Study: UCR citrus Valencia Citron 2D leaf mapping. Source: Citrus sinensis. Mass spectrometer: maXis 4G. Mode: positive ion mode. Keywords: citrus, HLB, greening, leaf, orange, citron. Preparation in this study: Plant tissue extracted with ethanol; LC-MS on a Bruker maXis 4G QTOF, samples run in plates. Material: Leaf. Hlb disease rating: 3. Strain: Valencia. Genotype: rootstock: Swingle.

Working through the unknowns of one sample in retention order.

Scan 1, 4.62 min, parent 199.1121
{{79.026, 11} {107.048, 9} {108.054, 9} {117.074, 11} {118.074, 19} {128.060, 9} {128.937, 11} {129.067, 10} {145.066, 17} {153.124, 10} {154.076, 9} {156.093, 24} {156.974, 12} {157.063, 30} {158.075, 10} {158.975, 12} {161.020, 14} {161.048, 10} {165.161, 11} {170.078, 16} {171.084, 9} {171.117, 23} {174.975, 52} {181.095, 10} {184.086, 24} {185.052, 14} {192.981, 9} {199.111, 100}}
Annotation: Ion formula probably C14H15O+. Some main peaks are unassigned, so the spectrum may be mixed.

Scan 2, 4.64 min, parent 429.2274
{{81.035, 10}(C5H5O+) {133.101, 10}(C10H13+) {145.065, 16}(C10H9O+) {149.134, 14}(C11H17+) {159.081, 20}(C11H11O+) {171.080, 14}(C12H11O+) {171.118, 10}(C13H15+) {185.098, 13} {193.101, 12}(C15H13+) {197.094, 12} {199.113, 13}(C14H15O+) {213.167, 9} {237.127, 14}(C17H17O+) {249.125, 11} {259.111, 9} {263.143, 32}(C19H19O+) {295.206, 15}(C21H27O+) {305.192, 46}(C22H25O+) {306.197, 14} {323.200, 34}(C22H27O2+) {333.185, 18}(C23H25O2+ (loss of C2H8O4)) {351.187, 10} {369.209, 21}(C23H29O4+ (loss of C2H4O2)) {375.198, 10}(C25H27O3+ (loss of 3 H2O)) {393.210, 38}(C25H29O4+ (loss of 2 H2O)) {411.217, 100}(C25H31O5+ (loss of H2O)) {412.221, 26} {429.228, 97}(C25H33O6+ (precursor))}
Annotation: Likely formula C25H32O6 ([M+H]+, ion C25H33O6+). Confidence 0.76.

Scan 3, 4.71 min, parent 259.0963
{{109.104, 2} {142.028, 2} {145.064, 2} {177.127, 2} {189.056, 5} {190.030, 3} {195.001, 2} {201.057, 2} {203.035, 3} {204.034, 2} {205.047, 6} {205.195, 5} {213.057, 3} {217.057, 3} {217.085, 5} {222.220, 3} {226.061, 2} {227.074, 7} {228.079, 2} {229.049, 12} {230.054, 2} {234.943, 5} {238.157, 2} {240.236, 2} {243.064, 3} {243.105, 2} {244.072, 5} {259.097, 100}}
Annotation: The ion is C15H15O4+.

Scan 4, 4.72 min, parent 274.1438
{{115.049, 1} {137.008, 1} {144.081, 11}(C10H10N+) {159.117, 1}(C12H15+) {172.074, 9} {172.116, 1} {173.043, 1} {173.077, 3} {173.126, 1} {174.089, 2} {176.076, 2} {188.074, 3} {190.092, 2} {202.087, 29}(C12H12NO2+ (loss of C4H8O)) {203.085, 2}(C16H11+ (loss of H9NO3)) {203.182, 1} {212.070, 1}(C13H10NO2+ (loss of C3H10O)) {224.107, 4}(C15H14NO+ (loss of CH6O2)) {225.112, 1} {226.083, 3} {232.099, 1}(C13H14NO3+ (loss of C3H6)) {234.958, 2} {242.088, 1} {255.102, 1} {256.131, 13}(C16H18NO2+ (loss of H2O)) {257.139, 2} {257.181, 1} {274.144, 100}(C16H20NO3+ (precursor))}
Annotation: Likely formula C16H19NO3 ([M+H]+, ion C16H20NO3+). This scan alone may not settle the call. Confidence 0.78.

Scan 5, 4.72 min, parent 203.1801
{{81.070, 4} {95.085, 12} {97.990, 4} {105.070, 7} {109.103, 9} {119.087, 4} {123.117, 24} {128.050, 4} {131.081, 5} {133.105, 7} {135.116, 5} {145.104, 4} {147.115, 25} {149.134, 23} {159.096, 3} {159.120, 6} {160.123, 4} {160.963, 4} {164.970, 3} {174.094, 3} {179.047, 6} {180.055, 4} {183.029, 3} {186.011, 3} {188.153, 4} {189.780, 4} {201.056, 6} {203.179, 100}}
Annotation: The ion is C15H23+.

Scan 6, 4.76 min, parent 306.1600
{{120.085, 4} {121.024, 3} {130.066, 10}(C9H8N+) {134.035, 5}(C6H4N3O+) {134.061, 99}(C8H8NO+) {135.062, 11} {171.079, 5} {171.094, 5} {173.109, 4} {174.080, 4} {175.079, 4} {189.102, 10}(C11H13N2O+) {206.095, 4} {232.095, 4} {247.121, 10}(C17H15N2+ (loss of C2H5NO)) {248.094, 3} {259.097, 7} {263.911, 3} {272.116, 4}(C18H14N3+ (loss of CH6O)) {275.115, 18} {282.095, 9} {285.109, 3} {288.147, 4}(C19H18N3+ (loss of H2O)) {289.154, 4} {289.270, 3} {304.132, 10} {306.162, 100}(C19H20N3O+ (precursor))}
Annotation: Likely formula C19H19N3O ([M+H]+, ion C19H20N3O+). Confidence 0.75.
Candidates for C19H19N3O [M+H]+, with the chance of each: Goshuyuamide I, CNc1ccccc1C(=O)N1CCc2c([nH]c3ccccc23)C1: 19% | CN1c2ccccc2C(=O)N2CCC3c4ccccc4NC3C21: 16% | Cc1cc(CNC(=O)c2ccc(C)c(N)c2)c2ccccc2n1 (in silico): 3% | none of these: 62%

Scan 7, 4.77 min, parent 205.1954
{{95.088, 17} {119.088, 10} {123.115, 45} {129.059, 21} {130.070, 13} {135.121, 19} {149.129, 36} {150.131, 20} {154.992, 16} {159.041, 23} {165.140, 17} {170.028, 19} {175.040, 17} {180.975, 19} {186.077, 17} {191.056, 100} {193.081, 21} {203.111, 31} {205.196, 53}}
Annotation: The ion is C15H25+. This scan alone may not settle the call. Some main peaks are unassigned, so the spectrum may be mixed.

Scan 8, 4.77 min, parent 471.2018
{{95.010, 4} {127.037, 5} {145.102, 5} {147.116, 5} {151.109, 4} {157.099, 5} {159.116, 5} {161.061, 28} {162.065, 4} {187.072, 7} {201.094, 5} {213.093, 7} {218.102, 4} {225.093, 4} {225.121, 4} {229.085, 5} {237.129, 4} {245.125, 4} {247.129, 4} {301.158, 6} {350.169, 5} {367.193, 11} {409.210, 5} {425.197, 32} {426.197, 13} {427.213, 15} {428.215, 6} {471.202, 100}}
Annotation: [M+H]+ of C26H30O8; best candidate, uncertain: Limonin, CC1(C)OC2CC(=O)OCC23C1CC(=O)C1(C)C3CCC2(C)C(c3ccoc3)OC(=O)C3OC321.

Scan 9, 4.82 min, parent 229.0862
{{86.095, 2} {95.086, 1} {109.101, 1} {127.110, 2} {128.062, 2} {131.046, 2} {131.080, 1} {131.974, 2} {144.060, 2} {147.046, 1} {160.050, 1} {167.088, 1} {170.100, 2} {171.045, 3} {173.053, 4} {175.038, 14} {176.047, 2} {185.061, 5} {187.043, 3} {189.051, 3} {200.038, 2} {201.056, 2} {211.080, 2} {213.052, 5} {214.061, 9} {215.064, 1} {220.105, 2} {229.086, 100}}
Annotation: Mass differences fit C2H4 to 201.056. Small ions: 86.095 C5H12N+. Commonly read as 86.095 (leucine or isoleucine immonium), though other structures fit.

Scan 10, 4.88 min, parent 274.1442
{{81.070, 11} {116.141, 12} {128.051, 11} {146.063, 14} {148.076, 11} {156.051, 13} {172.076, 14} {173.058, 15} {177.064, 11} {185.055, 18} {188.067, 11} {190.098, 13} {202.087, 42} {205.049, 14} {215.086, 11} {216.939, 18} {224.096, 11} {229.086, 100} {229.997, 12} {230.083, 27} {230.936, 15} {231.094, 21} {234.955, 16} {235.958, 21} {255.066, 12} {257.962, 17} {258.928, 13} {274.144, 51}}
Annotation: Ion formula probably C16H20NO3+.

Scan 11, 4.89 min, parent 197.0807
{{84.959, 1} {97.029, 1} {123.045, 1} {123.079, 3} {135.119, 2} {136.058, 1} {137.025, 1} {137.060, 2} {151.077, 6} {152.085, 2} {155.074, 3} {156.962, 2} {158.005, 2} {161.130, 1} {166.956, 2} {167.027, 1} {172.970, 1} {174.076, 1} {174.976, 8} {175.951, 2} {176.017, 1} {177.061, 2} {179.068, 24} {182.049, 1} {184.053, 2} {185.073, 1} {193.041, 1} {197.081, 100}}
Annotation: The ion is C10H13O4+.

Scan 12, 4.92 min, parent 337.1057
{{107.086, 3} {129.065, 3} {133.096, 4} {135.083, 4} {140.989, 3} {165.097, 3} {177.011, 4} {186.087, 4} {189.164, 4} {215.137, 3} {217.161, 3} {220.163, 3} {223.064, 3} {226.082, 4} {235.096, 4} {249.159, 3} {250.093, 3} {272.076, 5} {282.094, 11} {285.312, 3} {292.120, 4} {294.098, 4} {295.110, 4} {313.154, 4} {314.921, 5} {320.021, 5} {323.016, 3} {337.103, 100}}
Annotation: Ion formula probably C18H18NaO5+. This ion alone may not settle the call.

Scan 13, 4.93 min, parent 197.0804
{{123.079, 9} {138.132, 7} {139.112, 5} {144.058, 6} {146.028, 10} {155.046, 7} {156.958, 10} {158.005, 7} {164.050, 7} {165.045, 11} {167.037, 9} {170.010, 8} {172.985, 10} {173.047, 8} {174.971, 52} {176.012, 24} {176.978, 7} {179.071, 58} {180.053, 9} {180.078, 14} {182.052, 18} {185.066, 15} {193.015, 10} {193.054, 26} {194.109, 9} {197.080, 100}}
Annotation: Ion formula probably C10H13O4+. Some main peaks are unassigned, so the spectrum may be mixed.

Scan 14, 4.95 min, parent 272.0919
{{136.010, 1} {172.077, 3}(C11H10NO+) {183.080, 2}(C13H11O+ (loss of C2H3NO3)) {185.060, 1} {186.058, 4} {200.064, 2} {201.079, 3} {202.087, 3}(C12H12NO2+ (loss of C3H2O2)) {204.942, 2} {214.050, 5}(C12H8NO3+ (loss of C3H6O)) {219.064, 1} {224.193, 2} {226.968, 1} {227.058, 2} {229.071, 7} {229.942, 1} {230.078, 1} {235.119, 1} {235.140, 1} {239.061, 1} {244.106, 2} {246.936, 1} {252.108, 1} {257.069, 40} {258.070, 4} {259.089, 2} {272.092, 100}(C15H14NO4+ (precursor))}
Annotation: Likely formula C15H13NO4 ([M+H]+, ion C15H14NO4+). Confidence 0.82.

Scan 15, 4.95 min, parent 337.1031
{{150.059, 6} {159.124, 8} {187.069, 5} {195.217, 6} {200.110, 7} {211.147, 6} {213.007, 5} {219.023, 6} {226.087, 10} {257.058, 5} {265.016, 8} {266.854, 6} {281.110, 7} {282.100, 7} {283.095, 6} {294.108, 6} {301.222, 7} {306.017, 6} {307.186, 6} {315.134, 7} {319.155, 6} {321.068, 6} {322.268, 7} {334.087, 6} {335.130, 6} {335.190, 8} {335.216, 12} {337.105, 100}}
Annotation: Ion formula probably C18H18NaO5+. This ion alone may not settle the call.

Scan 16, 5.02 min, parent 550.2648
{{95.013, 13}(C5H3O2+) {121.102, 13}(C9H13+) {159.116, 17}(C12H15+) {161.061, 19}(C10H9O2+) {161.091, 15} {169.101, 14}(C13H13+) {171.116, 14}(C13H15+) {187.073, 13} {211.141, 13} {213.086, 13} {257.114, 14} {261.120, 20} {295.131, 14}(C19H19O3+) {361.141, 13} {369.206, 26}(C23H29O4+) {393.207, 18}(C25H29O4+) {395.177, 13} {411.218, 32}(C25H31O5+) {413.193, 16}(C24H29O6+) {419.183, 17}(C26H27O5+) {427.220, 14} {429.226, 22}(C25H33O6+) {431.219, 13} {455.208, 25}(C26H31O7+ (loss of C2H9NO3)) {473.211, 24} {515.225, 22}(C28H35O9+ (loss of H2O + NH3)) {533.240, 100}(C28H37O10+ (loss of NH3)) {534.262, 16}}
Annotation: Ion formula probably C28H40NO10+. This scan alone may not settle the call. Confidence 0.82.

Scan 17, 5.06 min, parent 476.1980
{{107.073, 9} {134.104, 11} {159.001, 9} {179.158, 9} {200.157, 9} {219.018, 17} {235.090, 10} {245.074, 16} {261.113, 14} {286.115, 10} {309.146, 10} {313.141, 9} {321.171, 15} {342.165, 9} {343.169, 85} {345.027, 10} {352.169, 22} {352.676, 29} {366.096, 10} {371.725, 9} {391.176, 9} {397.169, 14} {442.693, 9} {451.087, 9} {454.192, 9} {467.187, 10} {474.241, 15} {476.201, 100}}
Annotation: Unassigned.

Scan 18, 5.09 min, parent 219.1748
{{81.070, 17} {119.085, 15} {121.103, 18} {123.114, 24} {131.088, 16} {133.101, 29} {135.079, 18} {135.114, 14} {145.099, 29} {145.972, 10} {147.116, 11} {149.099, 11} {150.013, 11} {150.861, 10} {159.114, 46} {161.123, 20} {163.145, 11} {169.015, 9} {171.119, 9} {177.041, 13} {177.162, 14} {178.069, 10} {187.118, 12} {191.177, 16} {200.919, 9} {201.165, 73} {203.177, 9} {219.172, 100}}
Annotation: The ion is C15H23O+.

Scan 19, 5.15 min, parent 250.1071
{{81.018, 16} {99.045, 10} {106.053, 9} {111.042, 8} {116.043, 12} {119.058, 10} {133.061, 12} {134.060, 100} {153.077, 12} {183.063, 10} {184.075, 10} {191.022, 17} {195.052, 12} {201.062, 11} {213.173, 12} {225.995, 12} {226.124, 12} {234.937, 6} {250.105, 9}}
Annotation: Tentative formulas, best first: C13H16NO4+ (47% of fragment height). If right, neutral C13H15NO4, [M+H]+. Under C13H16NO4+: fragments: 184.075 C12H10NO+, 134.060 C8H8NO+, 99.045 C5H7O2+, 81.018 CH5O4+.
